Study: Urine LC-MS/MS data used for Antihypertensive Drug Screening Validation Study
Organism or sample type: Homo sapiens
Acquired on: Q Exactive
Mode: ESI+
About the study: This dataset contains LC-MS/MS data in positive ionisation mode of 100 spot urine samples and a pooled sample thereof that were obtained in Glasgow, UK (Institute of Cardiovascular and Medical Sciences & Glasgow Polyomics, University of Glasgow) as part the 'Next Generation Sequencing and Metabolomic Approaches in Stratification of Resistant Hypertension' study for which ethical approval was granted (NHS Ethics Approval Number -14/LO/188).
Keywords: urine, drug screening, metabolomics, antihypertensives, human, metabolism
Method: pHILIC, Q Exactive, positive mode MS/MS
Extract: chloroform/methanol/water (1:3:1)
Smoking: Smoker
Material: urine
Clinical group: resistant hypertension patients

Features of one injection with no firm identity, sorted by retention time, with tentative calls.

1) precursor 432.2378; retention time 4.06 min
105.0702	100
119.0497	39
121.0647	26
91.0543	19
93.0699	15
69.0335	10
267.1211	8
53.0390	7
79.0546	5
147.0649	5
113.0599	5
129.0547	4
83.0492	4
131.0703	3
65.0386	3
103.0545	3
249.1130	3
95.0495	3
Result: Small ions: 121.0647 C8H9O+, 105.0702 C8H9+, 93.0699 C7H9+, 91.0543 C7H7+, 79.0546 C6H7+, 69.0335 C4H5O+, 53.0390 C4H5+. Possible markers: 91.0543 (benzyl or tropylium).

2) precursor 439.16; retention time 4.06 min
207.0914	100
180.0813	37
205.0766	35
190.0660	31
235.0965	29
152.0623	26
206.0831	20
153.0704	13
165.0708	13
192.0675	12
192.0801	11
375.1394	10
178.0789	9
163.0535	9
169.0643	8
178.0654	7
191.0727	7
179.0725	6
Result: Reads as calcium adduct ion (CaC15H31N2O10+). Estimated probability 0.52.

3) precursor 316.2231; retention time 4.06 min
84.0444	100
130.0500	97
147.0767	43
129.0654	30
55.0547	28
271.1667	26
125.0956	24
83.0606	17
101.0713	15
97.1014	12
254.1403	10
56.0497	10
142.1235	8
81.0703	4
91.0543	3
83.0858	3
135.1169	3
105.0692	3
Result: Small ions: 147.0767 C5H11N2O3+, 130.0500 C5H8NO3+, 129.0654 C5H9N2O2+, 101.0713 C4H9N2O+, 97.1014 C7H13+, 84.0444 C4H6NO+, 83.0606 C4H7N2+, 56.0497 C3H6N+, 55.0547 C4H7+. Possible markers: 84.0444 (glutamate or glutamine fragment).

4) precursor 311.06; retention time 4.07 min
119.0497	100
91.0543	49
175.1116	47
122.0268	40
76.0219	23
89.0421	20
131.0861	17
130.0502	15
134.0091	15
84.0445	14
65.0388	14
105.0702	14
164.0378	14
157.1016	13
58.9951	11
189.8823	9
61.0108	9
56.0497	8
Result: Small ions: 157.1016 C12H13+, 131.0861 C10H11+, 130.0502 C5H8NO3+, 105.0702 C8H9+, 91.0543 C7H7+, 84.0445 C4H6NO+, 65.0388 C5H5+, 56.0497 C3H6N+. Possible markers: 91.0543 (benzyl or tropylium).

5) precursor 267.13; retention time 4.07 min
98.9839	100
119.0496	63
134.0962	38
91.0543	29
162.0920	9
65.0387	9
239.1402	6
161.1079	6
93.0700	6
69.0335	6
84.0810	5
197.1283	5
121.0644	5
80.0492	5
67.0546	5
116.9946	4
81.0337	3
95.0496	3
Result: Small ions: 161.1079 C10H13N2+, 93.0700 C7H9+, 84.0810 C5H10N+, 69.0335 C4H5O+, 65.0387 C5H5+.

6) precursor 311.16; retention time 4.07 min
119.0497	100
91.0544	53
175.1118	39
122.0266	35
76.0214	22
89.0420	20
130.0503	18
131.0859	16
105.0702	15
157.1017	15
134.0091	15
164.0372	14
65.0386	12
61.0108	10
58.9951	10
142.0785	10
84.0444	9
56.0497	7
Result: Small ions: 157.1017 C12H13+, 131.0859 C10H11+, 130.0503 C5H8NO3+, 105.0702 C8H9+, 91.0544 C7H7+, 84.0444 C4H6NO+, 65.0386 C5H5+, 56.0497 C3H6N+. Possible markers: 91.0544 (benzyl or tropylium).

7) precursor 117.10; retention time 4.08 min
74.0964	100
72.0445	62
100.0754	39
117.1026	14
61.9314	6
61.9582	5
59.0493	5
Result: Small ions: 100.0754 C5H10NO+.

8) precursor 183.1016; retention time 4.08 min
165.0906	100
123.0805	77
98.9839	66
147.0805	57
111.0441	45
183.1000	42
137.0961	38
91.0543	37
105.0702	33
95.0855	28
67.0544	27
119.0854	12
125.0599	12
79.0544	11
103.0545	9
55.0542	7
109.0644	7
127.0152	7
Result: Small ions: 137.0961 C9H13O+, 125.0599 C7H9O2+, 123.0805 C8H11O+, 119.0854 C9H11+, 111.0441 C6H7O2+, 109.0644 C7H9O+, 105.0702 C8H9+, 95.0855 C7H11+, 91.0543 C7H7+, 79.0544 C6H7+, 67.0544 C5H7+, 55.0542 C4H7+. Possible markers: 91.0543 (benzyl or tropylium).
